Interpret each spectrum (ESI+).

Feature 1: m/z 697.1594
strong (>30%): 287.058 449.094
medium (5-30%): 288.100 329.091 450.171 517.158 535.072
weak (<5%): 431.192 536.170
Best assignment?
Fragments: 535.072 C23H19O15+, 449.094 C17H21O14+. Tentative composition C30H33O19+. Elutes at 37.5 min. Energy setting: 35.

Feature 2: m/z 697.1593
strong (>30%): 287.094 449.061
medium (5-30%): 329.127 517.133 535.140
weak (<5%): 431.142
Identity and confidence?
Tentative composition C30H33O19+. This scan alone may not settle the call. Elutes at 37.5 min. Energy setting: 35.

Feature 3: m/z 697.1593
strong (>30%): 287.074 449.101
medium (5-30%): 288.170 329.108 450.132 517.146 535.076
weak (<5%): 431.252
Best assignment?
Tentative composition C30H33O19+. This scan alone may not settle the call. Elutes at 37.5 min. Energy setting: 35.

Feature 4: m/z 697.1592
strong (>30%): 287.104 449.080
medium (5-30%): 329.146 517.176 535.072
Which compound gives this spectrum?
Tentative composition C30H33O19+. This scan alone may not settle the call. Elutes at 37.6 min. Energy setting: 35.

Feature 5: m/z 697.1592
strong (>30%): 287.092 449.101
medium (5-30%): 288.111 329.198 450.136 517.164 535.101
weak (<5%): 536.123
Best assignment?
Ion C30H33O19+, likely [M+H]+ of C30H32O19; structure open. This scan alone may not settle the call. Elutes at 37.6 min. Energy setting: 35.
Ranked candidates for C30H32O19 [M+H]+: Kaempferol 3-(6''-malonylglucoside)-7-glucoside, O=C(O)CC(=O)OCC1OC(Oc2c(-c3ccc(O)cc3)oc3cc(OC4OC(CO)C(O)C(O)C4O)cc(O)c3c2=O)C(O)C(O)C1O: 10% | O=C(O)CC(=O)OCC1OC(Oc2c(-c3ccc(OC4OC(CO)C(O)C(O)C4O)cc3)oc3cc(O)cc(O)c3c2=O)C(O)C(O)C1O (in silico): 6% | other: 84%

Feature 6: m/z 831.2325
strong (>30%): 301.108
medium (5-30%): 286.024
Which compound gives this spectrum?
Tentative composition C39H43O20+. This scan alone may not settle the call. Elutes at 37.6 min. Energy setting: 35.
Ranked candidates for C39H43O20 [M]+: Alatanin 2, COc1cc(-c2[o+]c3cc(O)cc(O)c3cc2OC2OC(COC3OC(CO)C(O)C(O)C3O)C(OC(=O)C=Cc3cc(OC)c(O)c(OC)c3)C(O)C2O)ccc1O: 17% | other: 83%

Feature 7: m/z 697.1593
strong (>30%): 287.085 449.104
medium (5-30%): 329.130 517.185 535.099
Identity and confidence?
Ion C30H33O19+, likely [M+H]+ of C30H32O19; structure open. This scan alone may not settle the call. Elutes at 37.6 min. Energy setting: 35.

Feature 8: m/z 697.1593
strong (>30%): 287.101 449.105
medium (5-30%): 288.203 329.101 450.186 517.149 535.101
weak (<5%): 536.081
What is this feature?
Ion formula C30H33O19+; adduct and structure open. This scan alone may not settle the call. Much of the strong signal is not assigned to this ion. Elutes at 37.6 min. Energy setting: 35.

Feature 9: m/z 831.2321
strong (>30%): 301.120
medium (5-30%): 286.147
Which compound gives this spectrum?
Tentative composition C39H43O20+. This scan alone may not settle the call. Elutes at 37.6 min. Energy setting: 35.

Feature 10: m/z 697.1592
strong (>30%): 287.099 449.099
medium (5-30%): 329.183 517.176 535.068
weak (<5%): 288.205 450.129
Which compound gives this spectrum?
Tentative composition C30H33O19+. This scan alone may not settle the call. Elutes at 37.6 min. Energy setting: 35.

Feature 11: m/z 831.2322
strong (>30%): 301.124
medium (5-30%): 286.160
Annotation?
Tentative composition C39H43O20+. This scan alone may not settle the call. Elutes at 37.6 min. Energy setting: 35.

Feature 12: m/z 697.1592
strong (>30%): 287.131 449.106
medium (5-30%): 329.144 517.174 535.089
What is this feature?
Tentative composition C30H33O19+. This scan alone may not settle the call. Much of the strong signal is not assigned to this ion. Elutes at 37.7 min. Energy setting: 35.

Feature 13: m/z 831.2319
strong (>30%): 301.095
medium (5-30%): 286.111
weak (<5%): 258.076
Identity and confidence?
Tentative composition C39H43O20+. This scan alone may not settle the call. Elutes at 37.7 min. Energy setting: 35.

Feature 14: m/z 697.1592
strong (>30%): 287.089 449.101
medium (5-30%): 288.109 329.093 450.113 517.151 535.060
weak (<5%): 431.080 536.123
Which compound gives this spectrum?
Tentative composition C30H33O19+. This scan alone may not settle the call. Elutes at 37.7 min. Energy setting: 35.

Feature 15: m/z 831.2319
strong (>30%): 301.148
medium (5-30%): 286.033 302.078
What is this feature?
Tentative composition C39H43O20+. This scan alone may not settle the call. Elutes at 37.7 min. Energy setting: 35.

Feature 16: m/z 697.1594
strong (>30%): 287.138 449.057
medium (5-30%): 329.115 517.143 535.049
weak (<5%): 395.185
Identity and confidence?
Tentative composition C30H33O19+. This scan alone may not settle the call. Much of the strong signal is not assigned to this ion. Elutes at 37.7 min. Energy setting: 35.

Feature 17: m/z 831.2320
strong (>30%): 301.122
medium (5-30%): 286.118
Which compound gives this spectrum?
Tentative composition C39H43O20+. This scan alone may not settle the call. Elutes at 37.7 min. Energy setting: 35.
Ranked candidates for C39H43O20 [M]+: Alatanin 2, COc1cc(-c2[o+]c3cc(O)cc(O)c3cc2OC2OC(COC3OC(CO)C(O)C(O)C3O)C(OC(=O)C=Cc3cc(OC)c(O)c(OC)c3)C(O)C2O)ccc1O: 17% | other: 83%

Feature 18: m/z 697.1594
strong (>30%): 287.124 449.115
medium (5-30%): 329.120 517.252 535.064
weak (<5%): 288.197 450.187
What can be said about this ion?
Tentative composition C30H33O19+. This scan alone may not settle the call. Much of the strong signal is not assigned to this ion. Elutes at 37.7 min. Energy setting: 35.

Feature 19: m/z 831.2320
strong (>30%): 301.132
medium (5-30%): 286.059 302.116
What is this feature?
Tentative composition C39H43O20+. This scan alone may not settle the call. Much of the strong signal is not assigned to this ion. Elutes at 37.7 min. Energy setting: 35.

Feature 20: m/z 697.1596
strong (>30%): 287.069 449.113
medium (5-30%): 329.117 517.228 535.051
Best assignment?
Tentative composition C30H33O19+. This scan alone may not settle the call. Elutes at 37.7 min. Energy setting: 35.

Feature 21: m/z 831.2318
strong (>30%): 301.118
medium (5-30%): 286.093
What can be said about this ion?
Tentative composition C39H43O20+. This scan alone may not settle the call. Much of the strong signal is not assigned to this ion. Elutes at 37.7 min. Energy setting: 35.

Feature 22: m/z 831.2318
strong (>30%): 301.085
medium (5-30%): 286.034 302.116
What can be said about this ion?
Tentative composition C39H43O20+. This scan alone may not settle the call. Elutes at 37.7 min. Energy setting: 35.
Ranked candidates for C39H43O20 [M]+: Alatanin 2, COc1cc(-c2[o+]c3cc(O)cc(O)c3cc2OC2OC(COC3OC(CO)C(O)C(O)C3O)C(OC(=O)C=Cc3cc(OC)c(O)c(OC)c3)C(O)C2O)ccc1O: 17% | other: 83%

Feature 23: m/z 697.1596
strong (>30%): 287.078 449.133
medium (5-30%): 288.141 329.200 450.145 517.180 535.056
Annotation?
Tentative composition C30H33O19+. This scan alone may not settle the call. Elutes at 37.7 min. Energy setting: 35.

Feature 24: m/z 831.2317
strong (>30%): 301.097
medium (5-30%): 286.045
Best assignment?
Tentative composition C39H43O20+. This scan alone may not settle the call. Much of the strong signal is not assigned to this ion. Elutes at 37.7 min. Energy setting: 35.

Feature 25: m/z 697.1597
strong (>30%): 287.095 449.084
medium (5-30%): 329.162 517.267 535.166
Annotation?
Tentative composition C30H33O19+. This scan alone may not settle the call. Elutes at 37.7 min. Energy setting: 35.

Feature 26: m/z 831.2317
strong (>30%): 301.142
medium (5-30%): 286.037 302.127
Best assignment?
Tentative composition C39H43O20+. This scan alone may not settle the call. Elutes at 37.7 min. Energy setting: 35.

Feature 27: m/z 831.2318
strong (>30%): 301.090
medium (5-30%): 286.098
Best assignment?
Tentative composition C39H43O20+. This scan alone may not settle the call. Elutes at 37.8 min. Energy setting: 35.

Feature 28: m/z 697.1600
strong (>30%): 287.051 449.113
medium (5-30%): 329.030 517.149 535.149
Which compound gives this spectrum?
Main product ions: 517.149 C29H25O9+, 449.113 C14H25O16+, 329.030 C16H9O8+. Tentative composition C30H33O19+. Elutes at 37.8 min. Energy setting: 35.

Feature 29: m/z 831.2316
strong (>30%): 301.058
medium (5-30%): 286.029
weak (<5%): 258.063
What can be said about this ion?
Tentative composition C39H43O20+. This scan alone may not settle the call. Elutes at 37.8 min. Energy setting: 35.

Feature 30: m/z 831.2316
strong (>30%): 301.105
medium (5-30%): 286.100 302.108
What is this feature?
Tentative composition C39H43O20+. This scan alone may not settle the call. Elutes at 37.8 min. Energy setting: 35.

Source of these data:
Listed for the study as a whole: Petroselinum crispum, blank sample
Acquired on: LTQ-FT (Thermo Fisher Scientific)
This injection: tissue: shoot; cultivar: Paramount; treatment: cultivation shelf grown, 34S labeled
Data set: LC-MS analysis of parsley
Accession: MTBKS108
